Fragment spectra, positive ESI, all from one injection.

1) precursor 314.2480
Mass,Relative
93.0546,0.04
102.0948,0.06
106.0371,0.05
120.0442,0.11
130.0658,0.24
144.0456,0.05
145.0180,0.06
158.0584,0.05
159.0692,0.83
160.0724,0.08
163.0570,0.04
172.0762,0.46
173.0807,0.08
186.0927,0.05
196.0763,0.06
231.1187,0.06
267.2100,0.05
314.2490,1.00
Ion formula C21H32NO+; adduct and structure open. A better scan would help confirm this. RT = 1037 s

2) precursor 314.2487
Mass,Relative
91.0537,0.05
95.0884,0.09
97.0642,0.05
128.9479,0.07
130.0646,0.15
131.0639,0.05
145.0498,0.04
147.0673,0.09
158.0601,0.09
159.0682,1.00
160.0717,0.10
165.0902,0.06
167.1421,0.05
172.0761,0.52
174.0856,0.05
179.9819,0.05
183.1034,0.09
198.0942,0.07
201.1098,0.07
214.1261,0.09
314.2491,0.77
Likely formula C21H31NO ([M+H]+, ion C21H32NO+). A better scan would help confirm this. RT = 1037 s.
Peak assignments: 91.0537 C7H7+; 97.0642 C6H9O+; 130.0646 C9H8N+; 158.0601 C10H8NO+; 159.0682 C10H9NO+•; 172.0761 C11H10NO+; 314.2491 C21H32NO+ precursor
Chance of each structure for C21H31NO [M+H]+: 2-Dodecyl-1H-quinolin-4-one, CCCCCCCCCCCCc1cc(=O)c2ccccc2[nH]1: 0.30; CC(C)CCCCCCCCCc1cc(=O)c2ccccc2[nH]1 (in silico): 0.04; 2-dodecan-2-yl-1H-quinolin-4-one, CCCCCCCCCCC(C)c1cc(=O)c2ccccc2[nH]1: 0.03; other: 0.63

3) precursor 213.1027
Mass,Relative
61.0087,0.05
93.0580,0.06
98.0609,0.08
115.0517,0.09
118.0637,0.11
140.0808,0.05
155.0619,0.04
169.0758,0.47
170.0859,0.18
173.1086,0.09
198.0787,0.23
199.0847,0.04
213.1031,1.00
Likely formula C13H12N2O ([M+H]+, ion C13H13N2O+). A better scan would help confirm this. RT = 1036 s.
Peak assignments: 93.0580 C6H7N+•; 98.0609 C5H8NO+; 169.0758 C11H9N2+ loss of C2H4O; 198.0787 C12H10N2O+•; 213.1031 C13H13N2O+ precursor
Chance of each structure for C13H12N2O [M+H]+: Harmine, COc1ccc2c(c1)[nH]c1c(C)nccc12: 0.39; 6-Methoxyharman, COc1ccc2[nH]c3c(C)nccc3c2c1: 0.07; 7-methoxy-1-methyl-2H-pyrido[3,4-b]indole, COc1ccc2c3cc[nH]c(C)c-3nc2c1: 0.04; other: 0.50

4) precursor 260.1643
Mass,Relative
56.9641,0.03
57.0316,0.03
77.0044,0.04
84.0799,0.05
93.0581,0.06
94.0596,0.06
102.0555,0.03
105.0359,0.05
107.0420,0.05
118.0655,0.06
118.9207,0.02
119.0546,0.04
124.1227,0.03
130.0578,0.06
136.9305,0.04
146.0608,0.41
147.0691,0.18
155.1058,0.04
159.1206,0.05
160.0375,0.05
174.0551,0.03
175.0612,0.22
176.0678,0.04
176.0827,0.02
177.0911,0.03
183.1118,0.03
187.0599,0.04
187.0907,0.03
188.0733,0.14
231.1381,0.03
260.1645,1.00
[M+H]+ of C16H21NO2; a weak lead is 2-heptyl-3-hydroxy-4(1H)-Quinolone, CCCCCCCc1nc2ccccc2c(O)c1O or something close to it. RT = 1037 s

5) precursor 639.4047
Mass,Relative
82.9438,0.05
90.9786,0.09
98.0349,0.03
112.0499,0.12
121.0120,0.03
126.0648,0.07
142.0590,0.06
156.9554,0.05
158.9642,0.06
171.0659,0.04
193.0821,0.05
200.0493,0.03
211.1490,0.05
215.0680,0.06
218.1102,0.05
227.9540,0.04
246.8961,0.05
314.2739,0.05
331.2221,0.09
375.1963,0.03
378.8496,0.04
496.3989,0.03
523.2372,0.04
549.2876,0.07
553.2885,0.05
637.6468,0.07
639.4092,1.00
Ion formula probably C33H60NaO10+. A better scan would help confirm this. RT = 1041 s

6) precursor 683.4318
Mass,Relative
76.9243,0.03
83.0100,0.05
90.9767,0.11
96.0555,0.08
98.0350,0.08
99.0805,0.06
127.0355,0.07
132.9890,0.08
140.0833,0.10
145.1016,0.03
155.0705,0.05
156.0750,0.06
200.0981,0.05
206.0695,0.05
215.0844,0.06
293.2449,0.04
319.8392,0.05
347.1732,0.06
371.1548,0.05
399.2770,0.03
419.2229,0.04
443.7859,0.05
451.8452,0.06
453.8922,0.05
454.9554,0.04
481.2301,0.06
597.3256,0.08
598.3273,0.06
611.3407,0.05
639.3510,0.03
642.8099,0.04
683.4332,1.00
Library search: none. Formula: undetermined. Low-mass fragments fit 155.0705 C8H11O3+, 145.1016 C11H13+, 99.0805 C6H11O+, 98.0350 C3H4N3O+, 96.0555 C4H6N3+. RT = 1041 s

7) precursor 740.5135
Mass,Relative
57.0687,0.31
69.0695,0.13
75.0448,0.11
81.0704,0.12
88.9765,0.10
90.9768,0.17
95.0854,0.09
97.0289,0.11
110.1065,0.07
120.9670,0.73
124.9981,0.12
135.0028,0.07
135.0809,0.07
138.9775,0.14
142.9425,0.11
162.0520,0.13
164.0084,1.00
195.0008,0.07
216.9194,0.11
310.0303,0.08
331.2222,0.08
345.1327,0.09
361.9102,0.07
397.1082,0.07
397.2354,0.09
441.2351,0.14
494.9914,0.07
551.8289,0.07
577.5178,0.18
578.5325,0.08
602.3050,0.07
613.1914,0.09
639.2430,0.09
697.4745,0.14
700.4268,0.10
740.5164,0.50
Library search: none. Formula: undetermined. Low-mass fragments fit 135.0809 C9H11O+, 97.0289 C5H5O2+, 95.0854 C7H11+, 81.0704 C6H9+, 75.0448 C3H7O2+, 69.0695 C5H9+. RT = 1035 s

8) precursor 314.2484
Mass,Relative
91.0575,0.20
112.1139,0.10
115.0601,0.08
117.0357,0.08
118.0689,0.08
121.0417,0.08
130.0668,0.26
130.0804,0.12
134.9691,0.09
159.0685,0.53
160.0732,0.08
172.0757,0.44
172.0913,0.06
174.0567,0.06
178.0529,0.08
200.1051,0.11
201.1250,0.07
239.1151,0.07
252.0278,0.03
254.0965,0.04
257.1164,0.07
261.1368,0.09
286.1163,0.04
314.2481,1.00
[M+H]+ of C21H31NO; a weak lead is 2-Dodecyl-1H-quinolin-4-one, CCCCCCCCCCCCc1cc(=O)c2ccccc2[nH]1 or something close to it. RT = 1039 s

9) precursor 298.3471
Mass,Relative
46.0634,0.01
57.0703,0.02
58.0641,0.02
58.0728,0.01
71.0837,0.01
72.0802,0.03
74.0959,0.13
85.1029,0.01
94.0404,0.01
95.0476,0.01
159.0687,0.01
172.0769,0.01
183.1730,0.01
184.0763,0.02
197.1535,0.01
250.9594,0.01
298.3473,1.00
Ion formula C20H44N+; adduct and structure open. A better scan would help confirm this. RT = 1035 s.
Peak assignments: 57.0703 C4H9+; 72.0802 C4H10N+; 74.0959 C4H12N+; 298.3473 C20H44N+ precursor

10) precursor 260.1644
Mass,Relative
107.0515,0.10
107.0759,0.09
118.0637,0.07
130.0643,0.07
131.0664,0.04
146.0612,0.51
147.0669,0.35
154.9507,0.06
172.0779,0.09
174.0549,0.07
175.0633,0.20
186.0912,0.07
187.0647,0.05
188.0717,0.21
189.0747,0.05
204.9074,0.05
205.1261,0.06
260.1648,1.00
[M+H]+ of C16H21NO2; a weak lead is 2-heptyl-3-hydroxy-4(1H)-Quinolone, CCCCCCCc1nc2ccccc2c(O)c1O or something close to it. A better scan would help confirm this. RT = 1036 s.
Peak assignments: 146.0612 C9H8NO+; 174.0549 C10H8NO2+ loss of C6H14; 175.0633 C10H9NO2+•; 186.0912 C12H12NO+ loss of C4H10O; 188.0717 C11H10NO2+ loss of C5H12; 260.1648 C16H22NO2+ precursor
Chance of each structure for C16H21NO2 [M+H]+: 2-heptyl-3-hydroxy-4(1H)-Quinolone, CCCCCCCc1nc2ccccc2c(O)c1O: 0.37; other: 0.63

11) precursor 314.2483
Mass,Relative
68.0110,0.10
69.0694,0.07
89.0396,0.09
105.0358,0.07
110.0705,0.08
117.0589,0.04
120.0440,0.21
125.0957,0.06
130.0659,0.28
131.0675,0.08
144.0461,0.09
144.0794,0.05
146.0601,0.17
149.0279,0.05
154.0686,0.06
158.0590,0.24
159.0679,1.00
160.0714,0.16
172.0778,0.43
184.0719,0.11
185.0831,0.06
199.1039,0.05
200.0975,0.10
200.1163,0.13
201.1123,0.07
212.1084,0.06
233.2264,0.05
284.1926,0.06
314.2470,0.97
Likely formula C21H31NO ([M+H]+, ion C21H32NO+). A better scan would help confirm this. RT = 1038 s.
Peak assignments: 69.0694 C5H9+; 89.0396 C7H5+; 120.0440 C7H6NO+; 125.0957 C8H13O+; 130.0659 C9H8N+; 146.0601 C9H8NO+; 159.0679 C10H9NO+•; 233.2264 C17H29+ loss of C4H3NO; 314.2470 C21H32NO+ precursor
Chance of each structure for C21H31NO [M+H]+: 2-Dodecyl-1H-quinolin-4-one, CCCCCCCCCCCCc1cc(=O)c2ccccc2[nH]1: 0.31; other: 0.69

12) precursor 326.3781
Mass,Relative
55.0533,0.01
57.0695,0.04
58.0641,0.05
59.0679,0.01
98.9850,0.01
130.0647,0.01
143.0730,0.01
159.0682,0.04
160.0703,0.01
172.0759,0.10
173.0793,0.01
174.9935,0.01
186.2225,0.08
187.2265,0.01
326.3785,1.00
Ion formula C22H48N+; adduct and structure open. RT = 1043 s

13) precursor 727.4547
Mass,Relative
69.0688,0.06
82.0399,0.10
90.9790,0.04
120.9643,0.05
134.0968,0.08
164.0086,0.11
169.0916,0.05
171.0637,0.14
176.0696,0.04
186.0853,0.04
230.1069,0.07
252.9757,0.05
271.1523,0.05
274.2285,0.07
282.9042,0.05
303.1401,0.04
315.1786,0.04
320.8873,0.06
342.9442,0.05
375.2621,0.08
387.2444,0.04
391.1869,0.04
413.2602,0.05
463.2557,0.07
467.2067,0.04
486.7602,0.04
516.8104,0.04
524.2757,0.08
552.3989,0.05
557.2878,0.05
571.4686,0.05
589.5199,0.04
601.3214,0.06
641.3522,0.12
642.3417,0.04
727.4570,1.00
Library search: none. Formula: undetermined. Low-mass fragments fit 134.0968 C9H12N+, 82.0399 C3H4N3+. RT = 1042 s

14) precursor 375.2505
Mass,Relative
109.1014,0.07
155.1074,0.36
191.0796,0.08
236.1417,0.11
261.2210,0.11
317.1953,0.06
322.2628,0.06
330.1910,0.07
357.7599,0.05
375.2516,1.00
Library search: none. Formula: undetermined. Low-mass fragments fit 155.1074 C9H15O2+, 109.1014 C8H13+. RT = 1038 s

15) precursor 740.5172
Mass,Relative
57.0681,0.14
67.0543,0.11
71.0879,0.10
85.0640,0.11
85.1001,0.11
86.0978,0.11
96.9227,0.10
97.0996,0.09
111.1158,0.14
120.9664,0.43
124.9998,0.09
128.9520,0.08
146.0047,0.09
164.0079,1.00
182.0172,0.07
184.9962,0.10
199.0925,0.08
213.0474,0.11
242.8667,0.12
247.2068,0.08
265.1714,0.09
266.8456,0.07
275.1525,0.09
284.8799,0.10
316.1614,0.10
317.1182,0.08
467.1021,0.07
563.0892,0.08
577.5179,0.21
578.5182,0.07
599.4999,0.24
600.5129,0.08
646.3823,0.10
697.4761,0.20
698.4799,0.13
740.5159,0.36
Tentatively the lipid PE 34:1 (C39H76NO8P, [M+Na]+). This ion alone may not settle the call. RT = 1035 s.
Peak assignments: 67.0543 C5H7+; 85.0640 C5H9O+; 164.0079 C2H8NNaO4P+; 247.2068 C17H27O+; 599.4999 C37H68NaO4+; 600.5129 C35H71NO4P+; 697.4761 C37H71NaO8P+ loss of C2H5N; 740.5159 C39H76NNaO8P+ precursor

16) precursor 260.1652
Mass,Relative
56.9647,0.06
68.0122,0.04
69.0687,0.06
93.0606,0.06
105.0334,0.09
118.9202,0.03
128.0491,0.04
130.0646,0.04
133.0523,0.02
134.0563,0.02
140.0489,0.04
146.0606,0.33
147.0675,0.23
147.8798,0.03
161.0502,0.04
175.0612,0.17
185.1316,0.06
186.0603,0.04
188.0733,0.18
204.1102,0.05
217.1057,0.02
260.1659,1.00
Ion formula C16H22NO2+; adduct and structure open. A better scan would help confirm this. RT = 1036 s

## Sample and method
Organism: Pseudomonas aeruginosa
Instrument: timsTOF Pro
Extract: methanol
Strain: isolate Psae1837
Material: bacterial cell pellet
Medium: LB medium
Method: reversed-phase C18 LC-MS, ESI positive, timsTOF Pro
Time: grown to OD600 about 2
Title: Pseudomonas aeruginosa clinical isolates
Keywords: Pseudomonas aeruginosa
Repository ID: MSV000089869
